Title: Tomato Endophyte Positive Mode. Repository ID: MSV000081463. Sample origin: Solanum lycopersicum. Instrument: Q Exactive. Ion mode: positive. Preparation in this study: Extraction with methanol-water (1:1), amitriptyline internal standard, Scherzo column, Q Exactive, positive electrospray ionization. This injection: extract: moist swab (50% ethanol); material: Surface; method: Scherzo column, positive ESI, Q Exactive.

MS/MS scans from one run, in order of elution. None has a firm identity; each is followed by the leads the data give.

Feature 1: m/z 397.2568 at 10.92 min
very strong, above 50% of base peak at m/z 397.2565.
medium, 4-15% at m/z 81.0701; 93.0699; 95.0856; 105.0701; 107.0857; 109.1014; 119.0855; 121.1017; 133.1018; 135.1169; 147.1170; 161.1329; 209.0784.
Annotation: Tentative composition C20H38NaO6+. This ion alone may not settle the call. Estimated probability 0.64.
Fragment ions: 397.2565 = precursor; 209.0784 = C9H14NaO4+; 161.1329 = C12H17+; 147.1170 = C11H15+; 135.1169 = C10H15+; 133.1018 = C10H13+; 121.1017 = C9H13+; 119.0855 = C9H11+; 109.1014 = C8H13+; 107.0857 = C8H11+; 105.0701 = C8H9+; 95.0856 = C7H11+; 93.0699 = C7H9+; 81.0701 = C6H9+

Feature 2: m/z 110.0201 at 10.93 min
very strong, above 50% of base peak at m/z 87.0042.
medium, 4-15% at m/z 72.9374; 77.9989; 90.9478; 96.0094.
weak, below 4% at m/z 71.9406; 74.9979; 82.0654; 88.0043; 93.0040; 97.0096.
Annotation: Likely magnesium adduct ion: MgC2H4N3O+. Estimated probability 0.92.

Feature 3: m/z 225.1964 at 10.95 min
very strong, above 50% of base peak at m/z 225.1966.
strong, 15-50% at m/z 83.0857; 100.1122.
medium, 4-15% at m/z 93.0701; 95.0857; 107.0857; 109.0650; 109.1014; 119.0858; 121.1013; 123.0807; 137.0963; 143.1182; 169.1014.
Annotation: Tentatively Dicyclohexylurea, O=C(NC1CCCCC1)NC1CCCCC1 (C13H24N2O, [M+H]+). Estimated probability 0.68.
Fragment ions: 225.1966 = precursor; 143.1182 = C7H15N2O+ (C6H10 lost); 137.0963 = C9H13O+ (C4H12N2 lost); 123.0807 = C8H11O+; 121.1013 = C9H13+; 119.0858 = C9H11+; 109.1014 = C8H13+; 109.0650 = C7H9O+; 107.0857 = C8H11+; 100.1122 = C6H14N+; 95.0857 = C7H11+; 93.0701 = C7H9+; 83.0857 = C6H11+
Ranked candidates for C13H24N2O [M+H]+: 0.68 Dicyclohexylurea, O=C(NC1CCCCC1)NC1CCCCC1; 0.32 not listed
